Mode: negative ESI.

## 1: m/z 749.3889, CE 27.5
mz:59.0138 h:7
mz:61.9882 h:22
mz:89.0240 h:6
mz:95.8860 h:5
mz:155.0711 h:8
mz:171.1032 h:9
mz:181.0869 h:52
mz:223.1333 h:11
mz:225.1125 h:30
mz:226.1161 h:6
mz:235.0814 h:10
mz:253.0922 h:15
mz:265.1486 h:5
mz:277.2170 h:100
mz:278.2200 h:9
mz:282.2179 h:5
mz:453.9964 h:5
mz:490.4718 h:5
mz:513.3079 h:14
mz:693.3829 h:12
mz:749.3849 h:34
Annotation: Low-mass fragments fit 171.1032 C9H15O3-, 59.0138 C2H3O2-. No formula scored well. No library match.

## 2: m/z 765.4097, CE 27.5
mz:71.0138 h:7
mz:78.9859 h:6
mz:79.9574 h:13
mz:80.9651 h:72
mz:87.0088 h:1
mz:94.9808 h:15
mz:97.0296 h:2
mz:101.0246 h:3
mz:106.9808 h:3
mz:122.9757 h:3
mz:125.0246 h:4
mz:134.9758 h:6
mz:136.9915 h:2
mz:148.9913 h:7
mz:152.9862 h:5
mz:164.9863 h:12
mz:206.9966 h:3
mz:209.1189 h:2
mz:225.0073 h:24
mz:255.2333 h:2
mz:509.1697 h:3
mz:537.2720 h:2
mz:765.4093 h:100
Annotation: Best ion formula, uncertain: C37H65O14S-. Estimated probability 0.50.
Fragment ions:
  765.4093: precursor
  509.1697: C21H33O12S-
  225.0073: C6H9O7S-
  206.9966: C6H7O6S-
  164.9863: C4H5O5S-
  152.9862: C3H5O5S-
  148.9913: C4H5O4S-
  134.9758: C3H3O4S-
  125.0246: C6H5O3-
  122.9757: C2H3O4S-
  106.9808: C2H3O3S-
  101.0246: C4H5O3-
  94.9808: CH3O3S-
  80.9651: HO3S-
  78.9859: CH3O2S-
  71.0138: C3H3O2-

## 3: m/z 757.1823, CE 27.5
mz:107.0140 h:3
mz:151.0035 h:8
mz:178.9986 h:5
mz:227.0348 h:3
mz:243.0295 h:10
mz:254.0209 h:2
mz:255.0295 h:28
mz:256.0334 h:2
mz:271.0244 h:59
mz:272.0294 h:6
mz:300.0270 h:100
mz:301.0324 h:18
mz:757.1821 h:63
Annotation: C32H37O21-; most likely C32H38O21 as [M-H]-. No structure assigned.

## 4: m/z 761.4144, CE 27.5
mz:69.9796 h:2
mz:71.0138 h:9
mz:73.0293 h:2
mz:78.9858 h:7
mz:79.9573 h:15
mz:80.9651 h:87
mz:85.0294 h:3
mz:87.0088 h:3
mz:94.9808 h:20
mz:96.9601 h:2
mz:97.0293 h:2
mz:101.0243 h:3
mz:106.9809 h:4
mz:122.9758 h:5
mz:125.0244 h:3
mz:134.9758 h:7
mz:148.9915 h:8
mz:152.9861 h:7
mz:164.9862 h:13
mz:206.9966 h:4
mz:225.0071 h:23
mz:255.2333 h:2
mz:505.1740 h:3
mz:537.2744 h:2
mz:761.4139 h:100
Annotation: A weak lead: SQDG 29:3;O, C38H66O13S, [M-H]-. Estimated probability 0.56.
Fragment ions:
  761.4139: precursor
  225.0071: C6H9O7S-
  206.9966: C6H7O6S-
  164.9862: C4H5O5S-
  152.9861: C3H5O5S-
  148.9915: C4H5O4S-
  134.9758: C3H3O4S-
  122.9758: C2H3O4S-
  106.9809: C2H3O3S-
  94.9808: CH3O3S-
  80.9651: HO3S-
  78.9858: CH3O2S-
  71.0138: C3H3O2-

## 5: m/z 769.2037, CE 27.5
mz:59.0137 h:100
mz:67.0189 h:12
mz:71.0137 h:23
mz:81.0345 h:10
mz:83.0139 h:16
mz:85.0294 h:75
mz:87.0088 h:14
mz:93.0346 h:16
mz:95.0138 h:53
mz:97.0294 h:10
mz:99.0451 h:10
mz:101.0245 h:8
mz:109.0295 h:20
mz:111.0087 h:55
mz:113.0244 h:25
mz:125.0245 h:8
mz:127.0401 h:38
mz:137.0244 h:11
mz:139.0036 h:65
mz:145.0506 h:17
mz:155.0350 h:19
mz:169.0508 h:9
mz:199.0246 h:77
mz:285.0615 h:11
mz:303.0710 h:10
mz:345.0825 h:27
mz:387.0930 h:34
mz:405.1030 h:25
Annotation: Low-mass fragments fit 137.0244 C7H5O3-, 127.0401 C6H7O3-, 125.0245 C6H5O3-, 113.0244 C5H5O3-, 111.0087 C5H3O3-, 109.0295 C6H5O2-, 101.0245 C4H5O3-, 99.0451 C5H7O2-, 97.0294 C5H5O2-, 95.0138 C5H3O2-, 93.0346 C6H5O-, 87.0088 C3H3O3-, 85.0294 C4H5O2-, 83.0139 C4H3O2-, 81.0345 C5H5O-, 71.0137 C3H3O2-, 67.0189 C4H3O-, 59.0137 C2H3O2-. No formula scored well. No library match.

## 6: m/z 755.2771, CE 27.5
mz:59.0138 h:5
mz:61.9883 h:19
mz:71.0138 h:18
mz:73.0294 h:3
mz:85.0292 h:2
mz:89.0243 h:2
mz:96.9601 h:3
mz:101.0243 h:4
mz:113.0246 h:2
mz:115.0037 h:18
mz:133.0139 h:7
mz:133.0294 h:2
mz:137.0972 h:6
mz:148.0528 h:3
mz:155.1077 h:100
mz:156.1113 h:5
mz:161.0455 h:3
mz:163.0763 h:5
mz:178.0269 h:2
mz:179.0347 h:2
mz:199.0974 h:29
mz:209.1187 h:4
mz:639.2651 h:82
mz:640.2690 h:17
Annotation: Best ion formula, uncertain: C35H47O18-. Estimated probability 0.83.
Fragment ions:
  209.1187: C12H17O3-
  199.0974: C10H15O4-
  163.0763: C10H11O2-
  155.1077: C9H15O2-
  137.0972: C9H13O-
  133.0139: C4H5O5-
  115.0037: C4H3O4-
  71.0138: C3H3O2-
  59.0138: C2H3O2-

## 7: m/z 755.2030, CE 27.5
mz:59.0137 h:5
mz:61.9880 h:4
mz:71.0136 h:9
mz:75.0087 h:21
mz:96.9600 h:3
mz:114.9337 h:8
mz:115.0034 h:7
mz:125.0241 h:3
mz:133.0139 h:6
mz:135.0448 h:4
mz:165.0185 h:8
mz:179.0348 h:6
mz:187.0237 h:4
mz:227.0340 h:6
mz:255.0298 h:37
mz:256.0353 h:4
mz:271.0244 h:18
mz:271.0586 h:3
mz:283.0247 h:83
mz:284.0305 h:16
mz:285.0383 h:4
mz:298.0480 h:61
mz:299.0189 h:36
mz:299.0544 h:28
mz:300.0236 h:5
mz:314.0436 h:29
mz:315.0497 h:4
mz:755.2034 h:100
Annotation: C33H39O20-; most likely C33H40O20 as [M-H]-. No structure assigned. Class: Flavonoids. Estimated probability 0.82.
Fragment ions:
  755.2034: precursor
  314.0436: C16H10O7-•
  179.0348: C9H7O4-
  135.0448: C8H7O2-
  133.0139: C4H5O5-
  115.0034: C4H3O4-
  75.0087: C2H3O3-
  71.0136: C3H3O2-
  59.0137: C2H3O2-

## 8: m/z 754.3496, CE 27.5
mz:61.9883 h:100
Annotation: Ranked ion formulas (unconfirmed): C33H56NO18- 0.86; C46H48N3O7- 0.10. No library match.

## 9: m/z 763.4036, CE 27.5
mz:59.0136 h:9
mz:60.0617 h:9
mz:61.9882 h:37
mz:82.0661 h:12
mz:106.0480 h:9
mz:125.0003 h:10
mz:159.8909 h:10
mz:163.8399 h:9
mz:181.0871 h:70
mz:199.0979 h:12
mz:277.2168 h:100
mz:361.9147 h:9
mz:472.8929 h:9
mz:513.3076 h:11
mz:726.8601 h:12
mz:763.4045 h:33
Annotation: Low-mass fragments fit 82.0661 C5H8N-, 59.0136 C2H3O2-. No formula scored well. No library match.

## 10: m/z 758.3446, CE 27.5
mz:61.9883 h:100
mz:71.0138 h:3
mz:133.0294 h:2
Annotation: Ranked ion formulas (unconfirmed): C32H56NO19- 0.83. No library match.

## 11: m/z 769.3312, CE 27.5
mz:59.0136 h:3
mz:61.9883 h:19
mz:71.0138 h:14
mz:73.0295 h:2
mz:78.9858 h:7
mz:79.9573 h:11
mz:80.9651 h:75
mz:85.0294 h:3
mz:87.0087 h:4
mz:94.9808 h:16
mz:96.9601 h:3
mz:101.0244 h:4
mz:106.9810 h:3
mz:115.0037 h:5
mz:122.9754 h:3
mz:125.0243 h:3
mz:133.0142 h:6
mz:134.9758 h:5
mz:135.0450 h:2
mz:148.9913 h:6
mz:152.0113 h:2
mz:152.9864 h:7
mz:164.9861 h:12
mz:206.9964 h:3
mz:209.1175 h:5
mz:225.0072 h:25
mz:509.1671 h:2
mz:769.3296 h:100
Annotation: Low-mass fragments fit 115.0037 C4H3O4-, 101.0244 C4H5O3-, 71.0138 C3H3O2-. No formula scored well. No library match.

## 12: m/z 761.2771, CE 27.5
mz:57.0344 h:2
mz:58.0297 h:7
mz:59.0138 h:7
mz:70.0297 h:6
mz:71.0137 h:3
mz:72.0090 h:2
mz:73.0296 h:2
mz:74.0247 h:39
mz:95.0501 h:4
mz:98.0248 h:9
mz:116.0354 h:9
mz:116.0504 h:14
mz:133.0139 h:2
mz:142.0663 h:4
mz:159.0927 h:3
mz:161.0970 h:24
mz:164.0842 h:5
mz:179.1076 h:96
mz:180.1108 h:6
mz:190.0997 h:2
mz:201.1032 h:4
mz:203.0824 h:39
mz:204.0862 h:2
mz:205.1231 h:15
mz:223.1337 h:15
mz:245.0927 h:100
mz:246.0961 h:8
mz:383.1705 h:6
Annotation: Low-mass fragments fit 116.0504 C8H6N-, 116.0354 C4H6NO3-, 98.0248 C4H4NO2-, 74.0247 C2H4NO2-, 70.0297 C3H4NO-, 59.0138 C2H3O2-, 58.0297 C2H4NO-. No formula scored well. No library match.

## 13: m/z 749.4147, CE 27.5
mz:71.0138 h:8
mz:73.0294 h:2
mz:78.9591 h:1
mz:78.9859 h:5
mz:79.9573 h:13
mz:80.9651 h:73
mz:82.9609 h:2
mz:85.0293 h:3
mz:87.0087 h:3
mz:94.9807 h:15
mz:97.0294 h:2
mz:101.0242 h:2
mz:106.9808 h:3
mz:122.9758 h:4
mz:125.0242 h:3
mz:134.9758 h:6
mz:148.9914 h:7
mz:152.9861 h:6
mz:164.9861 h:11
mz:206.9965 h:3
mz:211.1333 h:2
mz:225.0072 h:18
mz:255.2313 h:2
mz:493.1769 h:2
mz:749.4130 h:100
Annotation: A weak lead: SQDG 28:2;O, C37H66O13S, [M-H]-. Estimated probability 0.54.
Fragment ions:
  749.4130: precursor
  225.0072: C6H9O7S-
  164.9861: C4H5O5S-
  152.9861: C3H5O5S-
  148.9914: C4H5O4S-
  134.9758: C3H3O4S-
  125.0242: C6H5O3-
  122.9758: C2H3O4S-
  106.9808: C2H3O3S-
  94.9807: CH3O3S-
  87.0087: C3H3O3-
  80.9651: HO3S-
  78.9859: CH3O2S-
  71.0138: C3H3O2-

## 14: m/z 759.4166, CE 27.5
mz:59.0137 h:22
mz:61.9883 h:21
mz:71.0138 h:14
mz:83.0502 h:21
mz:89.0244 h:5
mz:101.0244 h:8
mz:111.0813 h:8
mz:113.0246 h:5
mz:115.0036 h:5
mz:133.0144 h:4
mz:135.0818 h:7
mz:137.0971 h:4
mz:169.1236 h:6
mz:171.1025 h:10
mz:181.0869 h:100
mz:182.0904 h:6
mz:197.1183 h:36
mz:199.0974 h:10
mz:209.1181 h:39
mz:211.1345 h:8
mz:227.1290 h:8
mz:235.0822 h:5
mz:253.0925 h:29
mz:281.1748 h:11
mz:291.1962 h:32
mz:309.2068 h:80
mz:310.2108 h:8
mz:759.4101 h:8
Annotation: Low-mass fragments fit 169.1236 C10H17O2-, 135.0818 C9H11O-, 101.0244 C4H5O3-, 83.0502 C5H7O-, 71.0138 C3H3O2-, 59.0137 C2H3O2-. No formula scored well. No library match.

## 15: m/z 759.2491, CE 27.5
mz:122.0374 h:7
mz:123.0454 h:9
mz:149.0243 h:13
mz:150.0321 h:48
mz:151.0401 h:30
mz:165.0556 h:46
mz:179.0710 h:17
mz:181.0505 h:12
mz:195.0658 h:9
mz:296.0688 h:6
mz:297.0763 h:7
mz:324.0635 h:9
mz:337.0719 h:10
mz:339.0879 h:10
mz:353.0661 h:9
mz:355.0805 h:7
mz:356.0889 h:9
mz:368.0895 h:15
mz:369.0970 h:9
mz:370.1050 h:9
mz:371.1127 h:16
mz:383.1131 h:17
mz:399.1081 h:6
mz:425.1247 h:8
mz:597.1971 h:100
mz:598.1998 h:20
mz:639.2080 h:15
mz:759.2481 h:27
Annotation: Neutral losses: C6H10O5 to 597.1971. Low-mass fragments fit 151.0401 C8H7O3-, 123.0454 C7H7O2-. No formula scored well. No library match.

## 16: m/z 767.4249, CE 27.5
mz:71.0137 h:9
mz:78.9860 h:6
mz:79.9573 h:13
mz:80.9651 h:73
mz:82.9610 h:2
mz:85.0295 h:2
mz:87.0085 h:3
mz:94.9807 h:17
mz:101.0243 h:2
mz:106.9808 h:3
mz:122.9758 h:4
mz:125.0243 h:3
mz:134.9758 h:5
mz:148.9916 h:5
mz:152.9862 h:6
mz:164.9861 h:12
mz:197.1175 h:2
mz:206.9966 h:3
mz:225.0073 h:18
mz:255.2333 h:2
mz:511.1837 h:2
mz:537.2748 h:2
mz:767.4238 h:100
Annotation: A weak lead: SQDG 28:1;O2, C37H68O14S, [M-H]-. Estimated probability 0.78.
Fragment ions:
  767.4238: precursor
  225.0073: C6H9O7S-
  164.9861: C4H5O5S-
  152.9862: C3H5O5S-
  148.9916: C4H5O4S-
  134.9758: C3H3O4S-
  122.9758: C2H3O4S-
  106.9808: C2H3O3S-
  94.9807: CH3O3S-
  87.0085: C3H3O3-
  80.9651: HO3S-
  78.9860: CH3O2S-
  71.0137: C3H3O2-

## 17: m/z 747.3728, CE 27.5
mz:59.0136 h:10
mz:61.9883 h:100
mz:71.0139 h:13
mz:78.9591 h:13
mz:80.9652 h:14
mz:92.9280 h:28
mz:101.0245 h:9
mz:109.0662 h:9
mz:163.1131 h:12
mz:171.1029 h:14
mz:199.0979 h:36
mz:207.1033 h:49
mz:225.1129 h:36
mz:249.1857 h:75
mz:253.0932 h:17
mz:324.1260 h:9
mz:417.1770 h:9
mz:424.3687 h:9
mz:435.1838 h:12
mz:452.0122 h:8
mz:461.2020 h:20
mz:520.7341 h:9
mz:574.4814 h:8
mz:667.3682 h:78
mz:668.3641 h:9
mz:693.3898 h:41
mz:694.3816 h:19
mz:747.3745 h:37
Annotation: Low-mass fragments fit 171.1029 C9H15O3-, 163.1131 C11H15O-, 109.0662 C7H9O-, 101.0245 C4H5O3-, 71.0139 C3H3O2-, 59.0136 C2H3O2-. No formula scored well. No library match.

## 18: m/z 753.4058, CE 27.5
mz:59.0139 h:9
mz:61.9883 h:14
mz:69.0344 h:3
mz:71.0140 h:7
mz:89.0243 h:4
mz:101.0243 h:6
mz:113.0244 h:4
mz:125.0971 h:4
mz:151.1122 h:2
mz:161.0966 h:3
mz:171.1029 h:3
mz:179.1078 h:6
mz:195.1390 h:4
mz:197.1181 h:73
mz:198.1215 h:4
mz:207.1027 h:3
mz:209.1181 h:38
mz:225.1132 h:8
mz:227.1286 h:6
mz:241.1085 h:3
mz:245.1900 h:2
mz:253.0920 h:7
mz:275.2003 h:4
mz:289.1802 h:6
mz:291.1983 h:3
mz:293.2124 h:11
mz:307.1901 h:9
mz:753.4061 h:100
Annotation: Best ion formula, uncertain: C39H61O14-. Estimated probability 0.56.
Fragment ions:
  753.4061: precursor
  293.2124: C18H29O3-
  291.1983: C18H27O3-
  241.1085: C12H17O5-
  227.1286: C12H19O4-
  225.1132: C12H17O4-
  209.1181: C12H17O3-
  207.1027: C12H15O3-
  197.1181: C11H17O3-
  195.1390: C12H19O2-
  179.1078: C11H15O2-
  171.1029: C9H15O3-
  125.0971: C8H13O-
  113.0244: C5H5O3-
  101.0243: C4H5O3-
  89.0243: C3H5O3-
  71.0140: C3H3O2-
  69.0344: C4H5O-
  59.0139: C2H3O2-

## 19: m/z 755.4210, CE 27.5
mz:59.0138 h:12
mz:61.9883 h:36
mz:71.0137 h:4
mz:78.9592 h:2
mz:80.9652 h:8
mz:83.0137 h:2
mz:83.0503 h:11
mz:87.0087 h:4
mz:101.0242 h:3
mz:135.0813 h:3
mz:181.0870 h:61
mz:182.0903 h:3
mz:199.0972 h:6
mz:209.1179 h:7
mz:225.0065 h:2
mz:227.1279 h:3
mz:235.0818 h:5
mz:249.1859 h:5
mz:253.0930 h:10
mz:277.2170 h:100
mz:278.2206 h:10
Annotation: Low-mass fragments fit 83.0503 C5H7O-, 59.0138 C2H3O2-. No formula scored well. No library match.

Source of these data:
Species named by the depositors: Solanum nigrum
Acquired on: Q Exactive
Project: Reference metabolome of Solanum nigrum, several tissues, redundant spectra removed
